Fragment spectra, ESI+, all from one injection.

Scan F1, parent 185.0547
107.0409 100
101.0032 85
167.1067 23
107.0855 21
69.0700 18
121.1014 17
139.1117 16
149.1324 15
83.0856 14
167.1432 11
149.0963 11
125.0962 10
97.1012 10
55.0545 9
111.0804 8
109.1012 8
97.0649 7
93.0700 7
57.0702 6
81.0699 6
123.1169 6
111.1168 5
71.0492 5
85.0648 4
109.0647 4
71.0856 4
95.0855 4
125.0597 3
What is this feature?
Fragments with one fitting formula: 55.0545 C4H7+. It comes off at 2.7 min.

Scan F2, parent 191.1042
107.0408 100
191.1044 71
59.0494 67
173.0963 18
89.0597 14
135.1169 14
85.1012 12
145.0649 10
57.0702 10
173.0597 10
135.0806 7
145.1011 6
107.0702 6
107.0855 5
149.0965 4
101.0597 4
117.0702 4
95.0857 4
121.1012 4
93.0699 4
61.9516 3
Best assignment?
Composition C10H16NaO2+; not identified further. It comes off at 2.6 min.

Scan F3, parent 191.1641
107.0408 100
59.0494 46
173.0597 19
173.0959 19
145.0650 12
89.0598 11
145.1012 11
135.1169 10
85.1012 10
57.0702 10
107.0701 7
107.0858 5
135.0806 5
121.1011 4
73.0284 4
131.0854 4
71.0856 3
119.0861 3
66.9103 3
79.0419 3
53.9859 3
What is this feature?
Tentative composition C10H23O3+. It comes off at 2.6 min.

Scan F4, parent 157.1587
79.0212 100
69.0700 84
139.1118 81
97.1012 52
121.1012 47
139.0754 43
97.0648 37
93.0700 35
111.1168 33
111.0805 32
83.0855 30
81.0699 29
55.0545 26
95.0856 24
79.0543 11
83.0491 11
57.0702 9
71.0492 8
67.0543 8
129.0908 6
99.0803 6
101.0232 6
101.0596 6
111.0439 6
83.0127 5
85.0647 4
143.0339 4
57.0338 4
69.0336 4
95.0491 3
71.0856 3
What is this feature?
C10H21O+; most likely C10H20O as [M+H]+. No structure assigned. It comes off at 2.7 min.

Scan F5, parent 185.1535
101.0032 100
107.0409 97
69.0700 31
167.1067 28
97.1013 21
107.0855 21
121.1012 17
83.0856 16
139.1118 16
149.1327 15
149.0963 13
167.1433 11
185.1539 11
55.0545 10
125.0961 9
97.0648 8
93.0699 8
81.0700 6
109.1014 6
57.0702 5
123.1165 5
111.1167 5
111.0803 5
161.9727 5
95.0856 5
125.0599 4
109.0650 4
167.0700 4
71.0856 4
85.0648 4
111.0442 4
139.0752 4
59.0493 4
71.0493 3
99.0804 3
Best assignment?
C11H21O2+; most likely C11H20O2 as [M+H]+. No structure assigned. It comes off at 2.6 min.

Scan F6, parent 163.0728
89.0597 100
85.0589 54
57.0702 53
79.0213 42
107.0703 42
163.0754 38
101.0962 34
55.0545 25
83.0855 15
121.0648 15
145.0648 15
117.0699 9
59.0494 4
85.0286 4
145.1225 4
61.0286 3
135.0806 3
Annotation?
C10H11O2+; most likely C10H10O2 as [M+H]+. No structure assigned. It comes off at 2.7 min.

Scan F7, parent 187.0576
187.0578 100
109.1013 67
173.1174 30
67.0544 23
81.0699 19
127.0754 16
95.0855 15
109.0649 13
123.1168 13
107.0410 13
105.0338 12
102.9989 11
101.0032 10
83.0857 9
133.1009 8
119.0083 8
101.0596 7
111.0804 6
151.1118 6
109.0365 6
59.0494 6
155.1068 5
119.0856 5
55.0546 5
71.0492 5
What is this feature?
Tentative composition C6H12NaO5+. This ion alone may not settle the call. Much of the strong signal is not assigned to this ion. It comes off at 2.7 min.

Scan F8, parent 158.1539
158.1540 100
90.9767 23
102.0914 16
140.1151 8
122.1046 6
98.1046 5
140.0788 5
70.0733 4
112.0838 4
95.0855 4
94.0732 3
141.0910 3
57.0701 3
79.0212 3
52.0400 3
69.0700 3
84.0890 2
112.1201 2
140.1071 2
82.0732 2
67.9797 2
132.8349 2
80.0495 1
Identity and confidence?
Tentative composition C9H20NO+. A better scan would help confirm this. It comes off at 2.7 min.

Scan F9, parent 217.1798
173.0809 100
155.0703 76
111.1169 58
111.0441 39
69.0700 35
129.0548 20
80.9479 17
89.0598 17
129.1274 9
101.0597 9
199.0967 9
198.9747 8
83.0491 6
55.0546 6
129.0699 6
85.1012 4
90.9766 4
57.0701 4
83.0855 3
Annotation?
C12H25O3+; most likely C12H24O3 as [M+H]+. No structure assigned. It comes off at 2.6 min.

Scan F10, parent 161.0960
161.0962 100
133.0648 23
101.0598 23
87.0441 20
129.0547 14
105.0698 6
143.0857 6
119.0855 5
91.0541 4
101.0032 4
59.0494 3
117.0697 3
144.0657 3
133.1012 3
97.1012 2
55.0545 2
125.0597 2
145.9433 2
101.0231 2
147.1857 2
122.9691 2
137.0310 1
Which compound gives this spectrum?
Composition C11H13O+; not identified further. It comes off at 2.6 min.

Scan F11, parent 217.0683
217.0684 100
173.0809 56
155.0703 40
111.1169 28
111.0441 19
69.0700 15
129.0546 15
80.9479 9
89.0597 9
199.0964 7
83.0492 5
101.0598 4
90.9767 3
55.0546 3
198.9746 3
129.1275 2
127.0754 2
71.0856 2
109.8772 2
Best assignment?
Tentative composition C7H14NaO6+. This ion alone may not settle the call. It comes off at 2.6 min.

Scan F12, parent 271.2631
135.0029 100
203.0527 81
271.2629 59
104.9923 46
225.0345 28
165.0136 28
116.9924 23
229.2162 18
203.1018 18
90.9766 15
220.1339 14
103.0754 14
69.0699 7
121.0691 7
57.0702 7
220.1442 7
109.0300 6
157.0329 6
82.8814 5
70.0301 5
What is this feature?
C17H35O2+; most likely C17H34O2 as [M+H]+. No structure assigned. Much of the strong signal is not assigned to this ion. It comes off at 2.7 min.

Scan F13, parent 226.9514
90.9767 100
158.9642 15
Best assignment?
Reads as salt cluster ion (C3HO4F3Na3+). It comes off at 2.7 min.

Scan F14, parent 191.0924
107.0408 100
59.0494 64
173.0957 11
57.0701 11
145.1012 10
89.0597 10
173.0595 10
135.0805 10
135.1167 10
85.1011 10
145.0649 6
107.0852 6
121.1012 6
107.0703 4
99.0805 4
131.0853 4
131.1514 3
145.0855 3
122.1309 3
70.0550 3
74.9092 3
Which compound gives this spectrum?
Mass differences fit C5H8O4 to 59.0494. Fragments with one fitting formula: 145.1012 C11H13+, 135.0805 C9H11O+, 89.0597 C4H9O2+, 85.1011 C6H13+, 59.0494 C3H7O+, 57.0701 C4H9+. It comes off at 2.7 min.

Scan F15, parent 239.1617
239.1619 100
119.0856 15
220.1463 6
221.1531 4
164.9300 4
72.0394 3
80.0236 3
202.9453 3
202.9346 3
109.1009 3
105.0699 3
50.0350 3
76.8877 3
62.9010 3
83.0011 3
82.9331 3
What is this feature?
Tentative composition C12H24NaO3+. This ion alone may not settle the call. It comes off at 2.6 min.

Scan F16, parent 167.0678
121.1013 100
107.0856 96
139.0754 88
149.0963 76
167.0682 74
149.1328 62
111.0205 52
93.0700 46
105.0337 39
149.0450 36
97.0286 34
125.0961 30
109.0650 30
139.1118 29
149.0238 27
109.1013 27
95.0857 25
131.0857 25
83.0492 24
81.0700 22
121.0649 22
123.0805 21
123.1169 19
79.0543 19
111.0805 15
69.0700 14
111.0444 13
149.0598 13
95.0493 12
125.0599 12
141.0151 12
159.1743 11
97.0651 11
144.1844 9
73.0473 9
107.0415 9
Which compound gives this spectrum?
Fragments with one fitting formula: 125.0599 C7H9O2+, 111.0805 C7H11O+, 111.0444 C6H7O2+, 97.0651 C6H9O+, 97.0286 C5H5O2+, 95.0857 C7H11+, 95.0493 C6H7O+, 83.0492 C5H7O+, 81.0700 C6H9+, 69.0700 C5H9+. It comes off at 2.7 min.

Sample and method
Source given for the study: environmental samples
Preparation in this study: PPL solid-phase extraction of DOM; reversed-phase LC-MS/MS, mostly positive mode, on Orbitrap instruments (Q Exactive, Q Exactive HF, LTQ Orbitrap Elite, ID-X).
Extract: PPL solid-phase extraction
Material: algae extract
Method: laboratory 24
Title: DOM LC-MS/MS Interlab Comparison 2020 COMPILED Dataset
